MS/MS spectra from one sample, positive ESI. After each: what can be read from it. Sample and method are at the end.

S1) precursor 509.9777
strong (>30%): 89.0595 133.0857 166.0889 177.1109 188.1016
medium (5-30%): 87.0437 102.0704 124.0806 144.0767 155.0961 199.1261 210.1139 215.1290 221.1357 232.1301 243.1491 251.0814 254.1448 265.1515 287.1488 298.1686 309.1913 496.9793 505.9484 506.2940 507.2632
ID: Fragments with one fitting formula: 133.0857 C6H13O3+, 89.0595 C4H9O2+, 87.0437 C4H7O2+. RT = 3.8 min

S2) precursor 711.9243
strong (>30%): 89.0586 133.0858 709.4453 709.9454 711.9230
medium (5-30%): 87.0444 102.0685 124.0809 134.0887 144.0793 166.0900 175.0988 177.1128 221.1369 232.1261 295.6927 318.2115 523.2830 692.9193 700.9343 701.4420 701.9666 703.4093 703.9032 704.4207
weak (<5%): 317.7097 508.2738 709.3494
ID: Fragments with one fitting formula: 133.0858 C6H13O3+, 89.0586 C4H9O2+, 87.0444 C4H7O2+. RT = 3.8 min

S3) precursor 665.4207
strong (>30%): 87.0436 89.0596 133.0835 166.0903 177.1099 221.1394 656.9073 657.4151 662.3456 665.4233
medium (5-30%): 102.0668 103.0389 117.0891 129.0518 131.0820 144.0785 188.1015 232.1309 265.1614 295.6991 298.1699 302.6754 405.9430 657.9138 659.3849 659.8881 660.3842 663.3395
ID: Best ion formula, uncertain: C32H66KO11+. A better scan would help confirm this. Some main peaks are unassigned, so the spectrum may be mixed. RT = 3.7 min

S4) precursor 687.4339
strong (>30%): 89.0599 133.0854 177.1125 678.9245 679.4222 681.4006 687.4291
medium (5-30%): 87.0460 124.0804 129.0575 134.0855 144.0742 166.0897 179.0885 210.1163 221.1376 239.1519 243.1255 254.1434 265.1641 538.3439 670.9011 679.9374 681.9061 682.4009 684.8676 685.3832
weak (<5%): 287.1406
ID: Fragments with one fitting formula: 133.0854 C6H13O3+, 89.0599 C4H9O2+. RT = 3.8 min

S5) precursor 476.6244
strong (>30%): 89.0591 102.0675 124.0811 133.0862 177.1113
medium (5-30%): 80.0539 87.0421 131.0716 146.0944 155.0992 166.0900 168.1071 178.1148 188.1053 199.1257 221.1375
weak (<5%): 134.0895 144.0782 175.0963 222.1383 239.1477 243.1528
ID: Fragments with one fitting formula: 133.0862 C6H13O3+, 89.0591 C4H9O2+. RT = 3.8 min

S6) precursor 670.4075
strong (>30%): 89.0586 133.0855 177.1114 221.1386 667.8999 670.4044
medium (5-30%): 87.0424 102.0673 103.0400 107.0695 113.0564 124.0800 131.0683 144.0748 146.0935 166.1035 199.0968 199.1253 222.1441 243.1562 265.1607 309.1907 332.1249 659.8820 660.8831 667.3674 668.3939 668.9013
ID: Fragments with one fitting formula: 133.0855 C6H13O3+, 107.0695 C4H11O3+, 89.0586 C4H9O2+. RT = 3.8 min

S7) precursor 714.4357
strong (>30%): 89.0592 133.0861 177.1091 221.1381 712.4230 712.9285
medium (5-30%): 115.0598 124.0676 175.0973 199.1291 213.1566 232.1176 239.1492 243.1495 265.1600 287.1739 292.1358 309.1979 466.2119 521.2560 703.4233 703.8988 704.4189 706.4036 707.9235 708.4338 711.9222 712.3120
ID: Fragments with one fitting formula: 133.0861 C6H13O3+, 89.0592 C4H9O2+. RT = 3.8 min

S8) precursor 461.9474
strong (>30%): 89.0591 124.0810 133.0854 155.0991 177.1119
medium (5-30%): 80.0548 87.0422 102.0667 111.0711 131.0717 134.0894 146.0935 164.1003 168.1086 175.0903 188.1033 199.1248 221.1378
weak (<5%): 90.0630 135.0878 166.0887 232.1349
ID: Fragments with one fitting formula: 133.0854 C6H13O3+, 89.0591 C4H9O2+. RT = 3.8 min

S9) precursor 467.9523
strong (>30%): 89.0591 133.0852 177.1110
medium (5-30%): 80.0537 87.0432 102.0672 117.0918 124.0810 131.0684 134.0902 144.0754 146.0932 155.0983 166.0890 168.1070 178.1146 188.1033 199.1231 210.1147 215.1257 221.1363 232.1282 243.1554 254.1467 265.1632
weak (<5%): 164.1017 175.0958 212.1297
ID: Fragments with one fitting formula: 89.0591 C4H9O2+, 87.0432 C4H7O2+. RT = 3.8 min

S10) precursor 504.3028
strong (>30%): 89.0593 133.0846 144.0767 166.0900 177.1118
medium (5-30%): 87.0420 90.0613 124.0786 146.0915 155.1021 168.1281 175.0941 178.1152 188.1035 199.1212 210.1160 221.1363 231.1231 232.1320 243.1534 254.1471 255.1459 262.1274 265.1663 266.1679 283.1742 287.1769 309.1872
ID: Best ion formula, uncertain: C21H46NO12+. A better scan would help confirm this. RT = 3.8 min.
Peak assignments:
- 283.1742: C12H27O7+
- 262.1274: C11H20NO6+
- 232.1320: C14H18NO2+
- 177.1118: C8H17O4+
- 133.0846: C6H13O3+
- 89.0593: C4H9O2+

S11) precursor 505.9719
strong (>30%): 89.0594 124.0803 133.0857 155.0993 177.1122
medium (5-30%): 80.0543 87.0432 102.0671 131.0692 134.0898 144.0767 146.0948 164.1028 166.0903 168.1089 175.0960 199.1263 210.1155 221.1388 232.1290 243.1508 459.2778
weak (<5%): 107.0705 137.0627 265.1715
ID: Fragments with one fitting formula: 133.0857 C6H13O3+, 89.0594 C4H9O2+, 87.0432 C4H7O2+. RT = 3.8 min

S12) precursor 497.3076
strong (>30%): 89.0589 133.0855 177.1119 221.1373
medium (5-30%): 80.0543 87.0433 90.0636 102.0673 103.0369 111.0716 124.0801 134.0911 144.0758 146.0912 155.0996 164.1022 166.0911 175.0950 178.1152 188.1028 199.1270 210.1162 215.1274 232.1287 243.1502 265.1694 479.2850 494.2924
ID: Fragments with one fitting formula: 146.0912 C5H12N3O2+, 144.0758 C5H10N3O2+, 133.0855 C6H13O3+, 89.0589 C4H9O2+, 87.0433 C4H7O2+. RT = 3.8 min

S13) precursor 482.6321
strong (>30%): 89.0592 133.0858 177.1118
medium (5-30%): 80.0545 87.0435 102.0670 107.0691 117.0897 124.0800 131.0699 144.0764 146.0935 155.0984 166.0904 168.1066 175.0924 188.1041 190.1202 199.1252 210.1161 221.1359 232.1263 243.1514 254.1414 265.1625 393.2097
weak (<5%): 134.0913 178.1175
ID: Fragments with one fitting formula: 133.0858 C6H13O3+, 131.0699 C6H11O3+, 107.0691 C4H11O3+, 89.0592 C4H9O2+, 87.0435 C4H7O2+. RT = 3.8 min

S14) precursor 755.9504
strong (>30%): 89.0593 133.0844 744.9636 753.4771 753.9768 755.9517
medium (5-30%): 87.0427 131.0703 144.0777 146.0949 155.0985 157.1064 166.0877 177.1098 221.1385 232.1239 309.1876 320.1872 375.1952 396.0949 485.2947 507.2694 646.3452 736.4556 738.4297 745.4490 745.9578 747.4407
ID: Fragments with one fitting formula: 131.0703 C6H11O3+, 89.0593 C4H9O2+. RT = 3.8 min

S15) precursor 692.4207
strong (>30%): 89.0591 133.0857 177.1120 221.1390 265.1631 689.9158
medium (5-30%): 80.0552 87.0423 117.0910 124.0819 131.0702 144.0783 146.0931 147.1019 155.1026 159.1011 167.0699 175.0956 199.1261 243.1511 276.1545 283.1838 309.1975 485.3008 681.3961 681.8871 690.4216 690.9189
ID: Best ion formula, uncertain: C34H62NO13+. A better scan would help confirm this. RT = 3.8 min.
Peak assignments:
- 265.1631: C12H25O6+
- 177.1120: C8H17O4+
- 175.0956: C8H15O4+
- 167.0699: C9H11O3+
- 159.1011: C8H15O3+
- 147.1019: C7H15O3+
- 133.0857: C6H13O3+
- 131.0702: C6H11O3+
- 117.0910: C6H13O2+
- 89.0591: C4H9O2+

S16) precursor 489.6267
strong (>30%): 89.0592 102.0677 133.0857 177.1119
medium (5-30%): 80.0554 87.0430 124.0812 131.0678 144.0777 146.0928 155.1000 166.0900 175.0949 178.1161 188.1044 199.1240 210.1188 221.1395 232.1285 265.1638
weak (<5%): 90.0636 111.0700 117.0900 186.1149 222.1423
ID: Fragments with one fitting formula: 133.0857 C6H13O3+, 89.0592 C4H9O2+, 87.0430 C4H7O2+. RT = 3.8 min

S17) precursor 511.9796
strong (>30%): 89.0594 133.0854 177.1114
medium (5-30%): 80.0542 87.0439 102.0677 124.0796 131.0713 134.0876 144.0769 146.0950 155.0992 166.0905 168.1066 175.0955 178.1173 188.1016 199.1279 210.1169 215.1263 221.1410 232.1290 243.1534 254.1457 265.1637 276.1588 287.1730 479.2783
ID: Fragments with one fitting formula: 133.0854 C6H13O3+, 89.0594 C4H9O2+, 87.0439 C4H7O2+. RT = 3.8 min

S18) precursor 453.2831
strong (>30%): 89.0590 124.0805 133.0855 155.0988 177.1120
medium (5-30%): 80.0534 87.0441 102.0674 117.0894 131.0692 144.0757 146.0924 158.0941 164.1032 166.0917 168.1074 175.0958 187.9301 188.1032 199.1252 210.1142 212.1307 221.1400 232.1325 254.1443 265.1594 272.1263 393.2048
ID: Fragments with one fitting formula: 144.0757 C5H10N3O2+, 133.0855 C6H13O3+, 89.0590 C4H9O2+, 87.0441 C4H7O2+. RT = 3.8 min

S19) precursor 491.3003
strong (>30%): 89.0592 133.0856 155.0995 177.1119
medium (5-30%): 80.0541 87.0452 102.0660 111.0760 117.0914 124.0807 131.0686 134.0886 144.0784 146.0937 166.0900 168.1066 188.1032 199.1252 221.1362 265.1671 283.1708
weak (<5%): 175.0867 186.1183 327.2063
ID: Best ion formula, uncertain: C28H43O7+. Another ion of the same compound would help confirm this. RT = 3.8 min.
Peak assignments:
- 117.0914: C6H13O2+

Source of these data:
Sample origin: Homo sapiens
Mass spectrometer: maXis impact HD
Extract: 90% ethanol-water
Method: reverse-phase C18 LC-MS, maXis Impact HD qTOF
Material: stool (fecal swab)
Study: American Gut Phase 1 - Metabolomics
Keywords: human, stool, fecal, metabolome
